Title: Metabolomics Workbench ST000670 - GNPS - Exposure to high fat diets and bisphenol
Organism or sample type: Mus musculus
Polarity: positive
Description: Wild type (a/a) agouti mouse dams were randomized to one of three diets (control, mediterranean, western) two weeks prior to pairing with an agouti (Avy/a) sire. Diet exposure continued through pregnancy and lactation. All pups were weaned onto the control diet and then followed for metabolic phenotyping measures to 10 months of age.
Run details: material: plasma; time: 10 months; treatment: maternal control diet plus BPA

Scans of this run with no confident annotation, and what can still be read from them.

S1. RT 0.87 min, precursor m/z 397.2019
69.0356 | 1; 91.0549 | 1; 107.0835 | 1; 115.0600 | 2; 119.0854 | 100 <C9H11+>; 129.0514 | 2; 133.0659 | 13 <C9H9O+>; 135.0805 | 9 <C9H11O+>; 145.1028 | 2; 159.1163 | 3; 169.1033 | 1; 171.1159 | 1; 177.0977 | 2; 207.1016 | 3; 247.1366 | 3; 261.1106 | 2; 263.1305 | 6; 355.2202 | 4; 397.2022 | 60 <C24H29O5+ precursor>
-> Ion formula C24H29O5+; adduct and structure open. Estimated probability 0.94.
Ranked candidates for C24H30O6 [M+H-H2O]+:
Dimethyldibenzylidene sorbitol, Cc1ccc(C2OC3COC(c4ccc(C)c(C)c4)OC3C(C(O)CO)O2)cc1C (0.21)
Cc1ccc(C)c(C2OC3COC(c4cc(C)ccc4C)OC3C(C(O)CO)O2)c1 (0.04)
something else (0.75)

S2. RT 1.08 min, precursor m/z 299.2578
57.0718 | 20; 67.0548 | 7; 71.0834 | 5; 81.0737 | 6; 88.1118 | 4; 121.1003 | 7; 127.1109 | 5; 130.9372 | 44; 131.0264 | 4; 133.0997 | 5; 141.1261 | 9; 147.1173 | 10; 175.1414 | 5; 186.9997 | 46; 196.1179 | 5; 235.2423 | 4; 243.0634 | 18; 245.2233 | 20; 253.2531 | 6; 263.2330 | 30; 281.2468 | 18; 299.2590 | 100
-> Ion formula C18H35O3+; adduct and structure open.

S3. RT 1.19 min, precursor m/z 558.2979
124.9990 | 6; 162.9543 | 2; 184.0731 | 100; 499.2218 | 15 <C23H41KO7P+ (loss of C3H9N)>; 526.3273 | 7; 544.3373 | 46; 558.2949 | 70 <C26H50KNO7P+ precursor>
-> Tentatively the lipid LPC 18:2 (C26H50NO7P, [M+K]+). Estimated probability 0.60.

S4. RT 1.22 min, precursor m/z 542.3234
86.0982 | 1; 104.1082 | 1; 146.9818 | 7 <C2H5NaO4P+>; 184.0750 | 1; 337.2742 | 8; 359.2556 | 2 <C21H36NaO3+>; 371.2260 | 1; 385.2729 | 11; 483.2483 | 29 <C23H41NaO7P+ (loss of C3H9N)>; 500.3109 | 1; 508.2823 | 1; 518.3226 | 5; 525.1809 | 2; 526.2920 | 17 <C25H46NNaO7P+ (loss of CH4)>; 526.3415 | 2; 542.3225 | 100 <C26H50NNaO7P+ precursor>
-> Tentatively the lipid LPC 18:2 (C26H50NO7P, [M+Na]+). Estimated probability 0.61.

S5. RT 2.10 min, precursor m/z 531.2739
117.0690 | 1; 119.0859 | 52 <C9H11+>; 133.0650 | 10 <C9H9O+>; 133.0854 | 2; 177.1114 | 2; 195.1232 | 1; 235.1480 | 2 <C18H19+>; 237.1637 | 1; 239.1498 | 1; 243.1011 | 1; 261.1132 | 1; 263.1281 | 5 <C15H19O4+>; 279.1207 | 1; 283.1758 | 16; 307.1181 | 4 <C16H19O6+>; 397.2023 | 7 <C24H29O5+>; 411.1804 | 6 <C24H27O6+>; 465.3783 | 6; 472.2882 | 2; 482.3601 | 4; 482.4050 | 24; 531.2747 | 100 <C33H39O6+ precursor>
-> Tentative composition C33H39O6+. This ion alone may not settle the call. Estimated probability 0.87.

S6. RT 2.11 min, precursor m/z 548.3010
119.0862 | 35 <C9H11+>; 133.0648 | 7 <C9H9O+>; 135.0806 | 1; 184.0732 | 2; 235.1481 | 2; 243.1013 | 1; 263.1280 | 10 <C15H19O4+>; 307.1179 | 4; 397.2012 | 11 <C24H29O5+>; 411.1803 | 6 <C24H27O6+>; 531.2742 | 100 <C33H39O6+ (loss of NH3)>; 548.3027 | 20 <C33H42NO6+ precursor>
-> C33H42NO6+; most likely C33H38O6 as [M+NH4]+. No structure assigned. Estimated probability 0.90.

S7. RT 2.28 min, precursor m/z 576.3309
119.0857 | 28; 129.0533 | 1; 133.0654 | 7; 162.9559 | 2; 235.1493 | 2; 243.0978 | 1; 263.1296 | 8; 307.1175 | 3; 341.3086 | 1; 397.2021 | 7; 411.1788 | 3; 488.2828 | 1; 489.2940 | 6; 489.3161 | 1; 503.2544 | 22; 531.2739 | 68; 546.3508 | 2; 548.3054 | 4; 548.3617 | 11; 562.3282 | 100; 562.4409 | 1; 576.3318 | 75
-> Neutral losses: C2H7N to 531.2739. Low-mass fragments fit 119.0857 C9H11+. No confident formula. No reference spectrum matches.

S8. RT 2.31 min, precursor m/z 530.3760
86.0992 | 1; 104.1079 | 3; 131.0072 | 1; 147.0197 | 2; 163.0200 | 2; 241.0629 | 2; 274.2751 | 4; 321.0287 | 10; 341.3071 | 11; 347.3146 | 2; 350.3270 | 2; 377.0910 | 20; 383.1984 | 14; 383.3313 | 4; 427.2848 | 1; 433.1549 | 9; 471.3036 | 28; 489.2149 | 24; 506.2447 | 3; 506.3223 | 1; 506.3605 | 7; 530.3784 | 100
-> Neutral losses: C3H9N to 471.3036. Low-mass fragments fit 104.1079 C5H14NO+. No confident formula. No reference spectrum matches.

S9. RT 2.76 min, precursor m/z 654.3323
337.0250 | 4; 393.0876 | 5 <C15H23O8P2+>; 469.1184 | 3; 525.1812 | 17 <C25H35O8P2+>; 581.2429 | 59 <C29H43O8P2+ (loss of C4H11N)>; 635.2643 | 2; 637.3046 | 100 <C33H51O8P2+ (loss of NH3)>; 638.3141 | 2; 638.9542 | 2; 654.3314 | 21 <C33H54NO8P2+ precursor>
-> Tentatively CC(C)(C)c1ccc(OP2(=O)OCC3(CO2)COP(=O)(Oc2ccc(C(C)(C)C)cc2C(C)(C)C)OC3)c(C(C)(C)C)c1 (C33H50O8P2, [M+NH4]+). Estimated probability 0.63.
Ranked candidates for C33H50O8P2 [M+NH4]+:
CC(C)(C)c1ccc(OP2(=O)OCC3(CO2)COP(=O)(Oc2ccc(C(C)(C)C)cc2C(C)(C)C)OC3)c(C(C)(C)C)c1 (0.63)
something else (0.37)

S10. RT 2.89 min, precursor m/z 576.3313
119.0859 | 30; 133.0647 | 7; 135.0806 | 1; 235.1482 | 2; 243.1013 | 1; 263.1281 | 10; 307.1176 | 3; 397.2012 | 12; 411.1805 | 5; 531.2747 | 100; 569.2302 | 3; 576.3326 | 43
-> Neutral losses: C2H7N to 531.2747. Low-mass fragments fit 119.0859 C9H11+. Formula candidates: C28H51NO9P+, score 0.34; C35H46NO6+, score 0.10. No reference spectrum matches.

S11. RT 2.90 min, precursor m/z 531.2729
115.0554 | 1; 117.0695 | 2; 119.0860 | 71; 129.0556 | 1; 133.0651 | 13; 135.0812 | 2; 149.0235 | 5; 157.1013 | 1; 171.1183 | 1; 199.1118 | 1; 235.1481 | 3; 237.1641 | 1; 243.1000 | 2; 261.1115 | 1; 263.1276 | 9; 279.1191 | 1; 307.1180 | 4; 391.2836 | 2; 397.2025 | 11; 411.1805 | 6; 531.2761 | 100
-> Low-mass fragments fit 119.0860 C9H11+. Formula candidates: C26H44O9P+, score 0.32. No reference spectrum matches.

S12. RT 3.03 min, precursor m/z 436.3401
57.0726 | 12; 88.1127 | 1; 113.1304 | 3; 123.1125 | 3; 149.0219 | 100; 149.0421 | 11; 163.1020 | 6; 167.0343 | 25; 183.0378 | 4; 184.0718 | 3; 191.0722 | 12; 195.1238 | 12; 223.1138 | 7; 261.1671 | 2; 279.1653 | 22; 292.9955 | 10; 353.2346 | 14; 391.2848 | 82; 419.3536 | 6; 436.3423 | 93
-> Tentative composition C26H46NO4+. A better scan would help confirm this.

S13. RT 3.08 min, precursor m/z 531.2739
91.0537 | 1; 111.0433 | 1; 115.0543 | 1; 117.0694 | 1; 119.0856 | 58 <C9H11+>; 129.0550 | 1; 133.0649 | 11 <C9H9O+>; 135.0802 | 2; 157.0508 | 1; 199.1105 | 1; 235.1476 | 3 <C18H19+>; 237.1631 | 1; 243.1005 | 2; 261.1081 | 1; 263.1275 | 9 <C15H19O4+>; 279.1222 | 1; 307.1193 | 4 <C16H19O6+>; 397.2007 | 9 <C24H29O5+>; 411.1802 | 5 <C24H27O6+>; 431.3909 | 1; 529.6063 | 1; 531.2747 | 100 <C33H39O6+ precursor>
-> Tentative composition C33H39O6+. This ion alone may not settle the call. Estimated probability 0.84.

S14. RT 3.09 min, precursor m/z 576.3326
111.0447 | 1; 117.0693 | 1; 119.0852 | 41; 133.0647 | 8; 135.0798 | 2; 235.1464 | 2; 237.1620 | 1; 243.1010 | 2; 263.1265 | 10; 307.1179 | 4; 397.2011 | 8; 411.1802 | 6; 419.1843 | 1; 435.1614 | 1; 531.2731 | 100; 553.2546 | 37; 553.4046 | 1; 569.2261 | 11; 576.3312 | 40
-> Neutral losses: C2H7N to 531.2731. Low-mass fragments fit 119.0852 C9H11+. No confident formula. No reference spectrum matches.

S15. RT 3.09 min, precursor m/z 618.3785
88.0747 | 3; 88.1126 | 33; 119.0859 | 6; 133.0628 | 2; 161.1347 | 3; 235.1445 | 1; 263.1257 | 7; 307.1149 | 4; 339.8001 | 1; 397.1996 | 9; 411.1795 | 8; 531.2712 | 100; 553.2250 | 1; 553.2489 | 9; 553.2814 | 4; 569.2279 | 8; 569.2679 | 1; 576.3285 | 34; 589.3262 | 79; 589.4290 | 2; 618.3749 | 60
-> Neutral losses: C3H6 to 576.3285. Low-mass fragments fit 119.0859 C9H11+, 88.1126 C5H14N+. No confident formula. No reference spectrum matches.

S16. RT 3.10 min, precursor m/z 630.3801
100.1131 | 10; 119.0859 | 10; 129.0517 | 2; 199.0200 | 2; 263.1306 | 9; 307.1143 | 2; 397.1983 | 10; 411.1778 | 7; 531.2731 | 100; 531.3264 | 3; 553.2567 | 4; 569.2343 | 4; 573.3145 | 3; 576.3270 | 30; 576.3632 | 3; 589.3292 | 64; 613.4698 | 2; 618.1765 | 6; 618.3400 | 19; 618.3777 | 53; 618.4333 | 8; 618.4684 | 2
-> Low-mass fragments fit 119.0859 C9H11+, 100.1131 C6H14N+. No confident formula. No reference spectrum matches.

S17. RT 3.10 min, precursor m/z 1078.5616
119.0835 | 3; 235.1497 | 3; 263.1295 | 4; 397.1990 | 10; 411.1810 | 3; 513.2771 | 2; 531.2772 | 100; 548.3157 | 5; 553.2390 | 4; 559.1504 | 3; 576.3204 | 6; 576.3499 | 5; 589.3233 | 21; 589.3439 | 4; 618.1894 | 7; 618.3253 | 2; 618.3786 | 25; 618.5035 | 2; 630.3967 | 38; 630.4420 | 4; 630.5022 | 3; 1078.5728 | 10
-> Tentative composition C66H80NO12+. This ion alone may not settle the call. Much of the strong signal is not assigned to this ion.

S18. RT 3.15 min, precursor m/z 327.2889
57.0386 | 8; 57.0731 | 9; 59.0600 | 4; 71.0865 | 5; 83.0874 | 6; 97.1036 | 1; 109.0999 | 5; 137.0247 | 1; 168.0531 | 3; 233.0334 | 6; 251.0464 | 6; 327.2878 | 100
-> Tentative composition C20H39O3+.

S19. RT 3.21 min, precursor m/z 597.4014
163.1110 | 1; 184.0731 | 3; 203.1430 | 1; 219.1749 | 100 <C15H23O+>; 496.3372 | 1; 524.3126 | 1; 534.3900 | 1; 552.4052 | 13 <C33H52N4O3+•>; 580.3745 | 5 <C34H50N3O5+ (loss of NH3)>; 597.4027 | 46 <C34H53N4O5+ precursor>
-> Tentatively Cn1c(=O)n(Cc2cc(C(C)(C)C)c(O)c(C(C)(C)C)c2)c(=O)n(Cc2cc(C(C)(C)C)c(O)c(C(C)(C)C)c2)c1=O (C34H49N3O5, [M+NH4]+). This ion alone may not settle the call. Estimated probability 0.51.

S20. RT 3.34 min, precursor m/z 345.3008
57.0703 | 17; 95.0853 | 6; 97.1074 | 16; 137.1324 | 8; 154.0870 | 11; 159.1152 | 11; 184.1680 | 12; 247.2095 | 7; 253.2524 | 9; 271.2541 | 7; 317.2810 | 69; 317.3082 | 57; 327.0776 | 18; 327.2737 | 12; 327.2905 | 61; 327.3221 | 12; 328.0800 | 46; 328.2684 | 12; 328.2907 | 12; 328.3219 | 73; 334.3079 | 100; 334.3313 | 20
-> Ion formula C20H41O4+; adduct and structure open. Much of the strong signal is not assigned to this ion.

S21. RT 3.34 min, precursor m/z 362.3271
57.0710 | 10 <C4H9+>; 67.0547 | 2; 71.0858 | 7 <C5H11+>; 71.0963 | 2; 81.0701 | 4 <C6H9+>; 85.1014 | 5 <C6H13+>; 95.0861 | 7 <C7H11+>; 97.1010 | 2; 123.1193 | 4; 137.1349 | 2; 235.2429 | 4; 253.2542 | 26 <C17H33O+>; 317.2799 | 6; 327.2904 | 100 <C20H39O3+ (loss of H2O + NH3)>; 328.0810 | 8; 328.3188 | 3; 334.2980 | 4 <C18H40NO4+ (loss of C2H4)>; 334.3125 | 8; 344.9749 | 4; 345.1860 | 3; 345.3018 | 72 <C20H41O4+ (loss of NH3)>; 362.3233 | 15 <C20H44NO4+ precursor>
-> Probably MG 17:0, C20H40O4, as [M+NH4]+. Estimated probability 0.81.

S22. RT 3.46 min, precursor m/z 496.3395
104.1066 | 5 <C5H14NO+>; 184.0730 | 12 <C5H15NO4P+>; 283.1727 | 5; 284.1548 | 1; 284.2953 | 100 <C18H38NO+>; 285.8859 | 2; 414.2769 | 5 <C22H41NO4P+ (loss of C2H10O3)>; 461.3662 | 2; 478.3272 | 6 <C24H49NO6P+ (loss of H2O)>; 496.3388 | 31 <C24H51NO7P+ precursor>
-> Tentative composition C24H51NO7P+. A better scan would help confirm this. Estimated probability 0.68.
